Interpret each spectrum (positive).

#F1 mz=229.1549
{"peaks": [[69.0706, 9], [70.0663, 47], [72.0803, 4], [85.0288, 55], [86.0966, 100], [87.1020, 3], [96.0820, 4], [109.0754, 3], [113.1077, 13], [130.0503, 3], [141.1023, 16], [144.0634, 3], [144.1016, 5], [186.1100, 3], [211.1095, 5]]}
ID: Likely formula C11H20N2O3 ([M+H]+, ion C11H21N2O3+). Likely class: Carboxylic acids and derivatives. RT 0.7 min.
Fragment ions: 144.1016 C7H14NO2+; 141.1023 C7H13N2O+; 113.1077 C6H13N2+; 86.0966 C5H12N+; 85.0288 C4H5O2+; 69.0706 C5H9+

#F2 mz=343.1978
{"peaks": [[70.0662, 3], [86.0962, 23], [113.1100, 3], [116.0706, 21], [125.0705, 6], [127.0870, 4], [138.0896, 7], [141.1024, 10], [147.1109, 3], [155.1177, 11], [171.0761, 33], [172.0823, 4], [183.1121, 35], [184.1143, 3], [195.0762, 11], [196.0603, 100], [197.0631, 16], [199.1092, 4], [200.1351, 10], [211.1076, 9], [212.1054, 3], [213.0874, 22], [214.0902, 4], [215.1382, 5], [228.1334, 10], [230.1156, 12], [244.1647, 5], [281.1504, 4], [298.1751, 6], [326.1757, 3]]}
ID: Tentatively Leu-Asn-Pro, CC(C)CC(N)C(=O)NC(CC(N)=O)C(=O)N1CCCC1C(=O)O or a related isomer (C15H26N4O5, [M+H]+). RT 0.7 min.
Possible structures for C15H26N4O5 [M+H]+ (probability): Leu-Asn-Pro, CC(C)CC(N)C(=O)NC(CC(N)=O)C(=O)N1CCCC1C(=O)O (0.15); Ile-Asn-Pro, CCC(C)C(N)C(=O)NC(CC(N)=O)C(=O)N1CCCC1C(=O)O (0.07); not listed (0.78)
Fragment ions: 281.1504 C14H21N2O4+; 213.0874 C9H13N2O4+; 211.1076 C10H15N2O3+; 196.0603 C9H10NO4+; 195.0762 C9H11N2O3+; 183.1121 C9H15N2O2+; 171.0761 C7H11N2O3+; 155.1177 C8H15N2O+; 141.1024 C7H13N2O+; 127.0870 C6H11N2O+; 125.0705 C6H9N2O+; 116.0706 C5H10NO2+; 86.0962 C5H12N+

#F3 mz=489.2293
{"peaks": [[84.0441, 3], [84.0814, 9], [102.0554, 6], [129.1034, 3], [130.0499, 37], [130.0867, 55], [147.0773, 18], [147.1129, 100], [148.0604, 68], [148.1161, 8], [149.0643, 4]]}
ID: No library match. No confident formula. Small ions: 147.1129 C6H15N2O2+, 130.0867 C6H12NO2+, 130.0499 C5H8NO3+, 102.0554 C4H8NO2+, 84.0814 C5H10N+. RT 0.2 min.

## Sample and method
Organism: Homo sapiens
Instrument: maXis
Study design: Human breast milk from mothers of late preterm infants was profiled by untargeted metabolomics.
Preparation in this study: Milk extracted with ethanol; C18 reversed-phase UPLC on a Bruker maXis Impact, positive mode LC-MS/MS.
Sample metadata: method: C18 RP-UPLC, positive mode, Bruker maXis Impact; material: breast milk; extract: ethanol; clinical group: healthy
